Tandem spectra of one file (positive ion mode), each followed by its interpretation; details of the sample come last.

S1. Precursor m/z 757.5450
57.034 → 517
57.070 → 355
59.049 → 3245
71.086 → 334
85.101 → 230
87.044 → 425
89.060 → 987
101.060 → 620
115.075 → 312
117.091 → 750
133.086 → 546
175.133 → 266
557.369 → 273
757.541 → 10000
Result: Ranked ion formulas (unconfirmed): C42H77O11+, score 0.73. If right, neutral C42H76O11, [M+H]+. Under C42H77O11+: peaks explained: 557.369 C30H53O9+, 175.133 C9H19O3+, 117.091 C6H13O2+, 115.075 C6H11O2+, 101.060 C5H9O2+, 87.044 C4H7O2+, 85.101 C6H13+, 71.086 C5H11+, 59.049 C3H7O+, 57.070 C4H9+, 57.034 C3H5O+. Observed at 9.9 min.

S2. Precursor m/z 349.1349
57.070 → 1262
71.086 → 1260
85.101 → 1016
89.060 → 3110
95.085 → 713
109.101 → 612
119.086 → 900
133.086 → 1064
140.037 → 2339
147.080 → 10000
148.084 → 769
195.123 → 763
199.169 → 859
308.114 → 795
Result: Ion formula probably C22H22O2P+. Observed at 6.3 min.

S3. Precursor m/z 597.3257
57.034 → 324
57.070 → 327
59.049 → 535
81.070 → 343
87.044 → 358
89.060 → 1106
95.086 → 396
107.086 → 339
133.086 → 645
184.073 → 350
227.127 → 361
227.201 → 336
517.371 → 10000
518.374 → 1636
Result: Fragments with one fitting formula: 133.086 C6H13O3+, 89.060 C4H9O2+, 59.049 C3H7O+. Observed at 6.8 min.

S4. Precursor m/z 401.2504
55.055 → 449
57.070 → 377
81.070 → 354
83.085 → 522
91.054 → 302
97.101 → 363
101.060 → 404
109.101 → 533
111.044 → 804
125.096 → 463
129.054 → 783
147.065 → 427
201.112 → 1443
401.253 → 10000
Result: Fragments with one fitting formula: 147.065 C6H11O4+, 129.054 C6H9O3+, 125.096 C8H13O+, 111.044 C6H7O2+, 109.101 C8H13+, 101.060 C5H9O2+, 97.101 C7H13+, 91.054 C7H7+, 83.085 C6H11+, 81.070 C6H9+, 57.070 C4H9+, 55.055 C4H7+. Commonly read as 91.054 (benzyl or tropylium), though other structures fit. Observed at 5.8 min.

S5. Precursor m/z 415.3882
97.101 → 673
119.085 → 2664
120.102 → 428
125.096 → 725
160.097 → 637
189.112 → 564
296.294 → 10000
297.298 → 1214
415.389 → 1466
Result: Tentatively CCCCCCCCCCCCCCCC(=O)NCCC[N+](C)(C)CC(O)CO or a related isomer (C24H51N2O3, [M]+). Observed at 6.3 min.
Ranked candidates for C24H51N2O3 [M]+: 0.66 CCCCCCCCCCCCCCCC(=O)NCCC[N+](C)(C)CC(O)CO; 0.34 not listed
Peak assignments: 97.101 C7H13+; 119.085 C9H11+; 120.102 C5H14NO2+; 125.096 C8H13O+; 160.097 C7H14NO3+; 296.294 C19H38NO+ (C5H13NO2 lost); 415.389 C24H51N2O3+ precursor

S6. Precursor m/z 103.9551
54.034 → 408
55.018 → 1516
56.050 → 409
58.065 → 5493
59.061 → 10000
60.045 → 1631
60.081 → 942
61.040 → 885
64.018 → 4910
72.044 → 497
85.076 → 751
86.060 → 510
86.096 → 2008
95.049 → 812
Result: Unknown. Observed at 11.4 min.

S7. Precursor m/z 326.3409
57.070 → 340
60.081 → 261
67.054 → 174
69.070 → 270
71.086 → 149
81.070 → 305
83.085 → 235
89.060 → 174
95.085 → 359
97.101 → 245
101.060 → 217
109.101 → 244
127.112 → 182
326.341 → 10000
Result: Ion formula probably C21H44NO+. This spectrum alone may not be enough to confirm it. Observed at 6.2 min.
Ranked candidates for C21H43NO [M+H]+: 0.24 henicosanamide, CCCCCCCCCCCCCCCCCCCCC(N)=O; 0.76 not listed
Peak assignments: 57.070 C4H9+; 60.081 C3H10N+; 67.054 C5H7+; 69.070 C5H9+; 71.086 C5H11+; 81.070 C6H9+; 83.085 C6H11+; 95.085 C7H11+; 97.101 C7H13+; 109.101 C8H13+; 127.112 C8H15O+ (C13H29N lost); 326.341 C21H44NO+ precursor

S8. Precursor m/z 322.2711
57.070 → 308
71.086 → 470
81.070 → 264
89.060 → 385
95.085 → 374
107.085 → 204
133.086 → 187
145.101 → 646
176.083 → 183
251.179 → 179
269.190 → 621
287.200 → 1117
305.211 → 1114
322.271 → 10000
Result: The ion is C18H37NNaO2+. Another ion of the same compound would help confirm this. Observed at 6.0 min.

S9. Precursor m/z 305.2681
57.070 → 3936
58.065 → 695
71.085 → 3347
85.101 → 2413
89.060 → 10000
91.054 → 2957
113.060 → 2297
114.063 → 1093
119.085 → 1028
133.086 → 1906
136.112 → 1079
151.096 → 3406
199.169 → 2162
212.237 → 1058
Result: Tentatively 2-[2-(2-undecoxyethoxy)ethoxy]ethanol, CCCCCCCCCCCOCCOCCOCCO or a related isomer (C17H36O4, [M+H]+). Observed at 6.2 min.
Ranked candidates for C17H36O4 [M+H]+: 0.67 2-[2-(2-undecoxyethoxy)ethoxy]ethanol, CCCCCCCCCCCOCCOCCOCCO; 0.04 2-[2-[2-(2-methyldecoxy)ethoxy]ethoxy]ethanol, CCCCCCCCC(C)COCCOCCOCCO; 0.29 not listed
Peak assignments: 57.070 C4H9+; 71.085 C5H11+; 85.101 C6H13+; 91.054 C7H7+; 113.060 C6H9O2+ (C11H28O2 lost); 119.085 C9H11+ (C8H26O4 lost); 151.096 C6H15O4+ (C11H22 lost)

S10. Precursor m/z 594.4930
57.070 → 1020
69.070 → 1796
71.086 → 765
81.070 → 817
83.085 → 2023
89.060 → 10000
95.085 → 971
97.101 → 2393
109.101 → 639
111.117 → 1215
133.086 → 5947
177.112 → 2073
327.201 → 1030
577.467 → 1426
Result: Tentatively CCCCCCCCC=CCCCCCCCCOCCOCCOCCOCCOCCOCCOCCO or a related isomer (C32H64O8, [M+NH4]+). Observed at 8.9 min.
Ranked candidates for C32H64O8 [M+NH4]+: 0.60 CCCCCCCCC=CCCCCCCCCOCCOCCOCCOCCOCCOCCOCCO; 0.40 not listed
Peak assignments: 57.070 C4H9+; 69.070 C5H9+; 71.086 C5H11+; 81.070 C6H9+; 83.085 C6H11+; 95.085 C7H11+; 97.101 C7H13+; 109.101 C8H13+; 111.117 C8H15+; 327.201 C14H31O8+; 577.467 C32H65O8+ (NH3 lost)

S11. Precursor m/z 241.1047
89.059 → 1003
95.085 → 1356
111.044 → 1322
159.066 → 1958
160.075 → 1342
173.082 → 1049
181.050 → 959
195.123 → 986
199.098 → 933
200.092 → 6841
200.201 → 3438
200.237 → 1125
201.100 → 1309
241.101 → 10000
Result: Fragments with one fitting formula: 173.082 C9H9N4+, 159.066 C8H7N4+, 95.085 C7H11+, 89.059 C4H9O2+. Observed at 11.9 min.

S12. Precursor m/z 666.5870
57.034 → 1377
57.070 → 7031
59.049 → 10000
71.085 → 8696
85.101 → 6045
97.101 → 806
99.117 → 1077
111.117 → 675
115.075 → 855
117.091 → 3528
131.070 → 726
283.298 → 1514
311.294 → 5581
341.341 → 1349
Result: Ion formula probably C37H80NO8+. This spectrum alone may not be enough to confirm it. Observed at 10.7 min.
Peak assignments: 57.034 C3H5O+; 57.070 C4H9+; 59.049 C3H7O+; 71.085 C5H11+; 85.101 C6H13+; 97.101 C7H13+; 99.117 C7H15+; 111.117 C8H15+; 115.075 C6H11O2+; 117.091 C6H13O2+; 131.070 C6H11O3+; 311.294 C20H39O2+; 341.341 C22H45O2+

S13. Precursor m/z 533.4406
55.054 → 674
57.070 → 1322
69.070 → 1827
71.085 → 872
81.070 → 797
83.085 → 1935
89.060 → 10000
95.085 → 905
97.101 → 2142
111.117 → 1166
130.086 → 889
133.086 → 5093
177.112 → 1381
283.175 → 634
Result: Ion formula probably C30H61O7+. Observed at 8.9 min.
Peak assignments: 55.054 C4H7+; 57.070 C4H9+; 69.070 C5H9+; 71.085 C5H11+; 81.070 C6H9+; 83.085 C6H11+; 95.085 C7H11+; 97.101 C7H13+; 111.117 C8H15+; 283.175 C12H27O7+

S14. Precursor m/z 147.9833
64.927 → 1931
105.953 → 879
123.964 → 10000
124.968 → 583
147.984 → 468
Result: Likely inorganic or metal-containing ion. Observed at 12.0 min.

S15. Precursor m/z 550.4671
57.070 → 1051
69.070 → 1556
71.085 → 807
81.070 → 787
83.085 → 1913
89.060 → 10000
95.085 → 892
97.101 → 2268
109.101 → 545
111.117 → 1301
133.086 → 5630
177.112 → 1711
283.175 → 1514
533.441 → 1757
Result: Tentatively CCCCCCCCC=CCCCCCCCCOCCOCCOCCOCCOCCOCCO or a related isomer (C30H60O7, [M+NH4]+). Observed at 8.9 min.
Ranked candidates for C30H60O7 [M+NH4]+: 0.62 CCCCCCCCC=CCCCCCCCCOCCOCCOCCOCCOCCOCCO; 0.38 not listed
Peak assignments: 57.070 C4H9+; 69.070 C5H9+; 71.085 C5H11+; 81.070 C6H9+; 83.085 C6H11+; 95.085 C7H11+; 97.101 C7H13+; 109.101 C8H13+; 111.117 C8H15+; 283.175 C12H27O7+; 533.441 C30H61O7+ (NH3 lost)

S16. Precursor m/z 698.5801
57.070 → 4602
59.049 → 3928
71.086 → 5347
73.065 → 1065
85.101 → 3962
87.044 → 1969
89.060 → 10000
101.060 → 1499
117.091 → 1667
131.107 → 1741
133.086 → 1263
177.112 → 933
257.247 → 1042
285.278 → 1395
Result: Tentatively CCCCCCCCCCCCCCOCC(C)OCC(C)OCC(C)OCC(C)OCC(C)OCCOCCOCCOCCO or a related isomer (C37H76O10, [M+NH4]+). Class: Organooxygen compounds. Observed at 9.3 min.
Peak assignments: 57.070 C4H9+; 59.049 C3H7O+; 71.086 C5H11+; 73.065 C4H9O+; 85.101 C6H13+; 87.044 C4H7O2+; 101.060 C5H9O2+; 117.091 C6H13O2+; 131.107 C7H15O2+; 257.247 C16H33O2+; 285.278 C18H37O2+

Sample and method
Source given for the study: built environment
Mass spectrometer: Q Exactive
Preparation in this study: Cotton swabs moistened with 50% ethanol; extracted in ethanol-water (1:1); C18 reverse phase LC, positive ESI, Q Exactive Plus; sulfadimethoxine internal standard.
This injection: surface location: building_door_handle; setting: teaching building; material: metal surface swab; method: C18 positive ESI Q Exactive Plus; extract: 50% ethanol
Project: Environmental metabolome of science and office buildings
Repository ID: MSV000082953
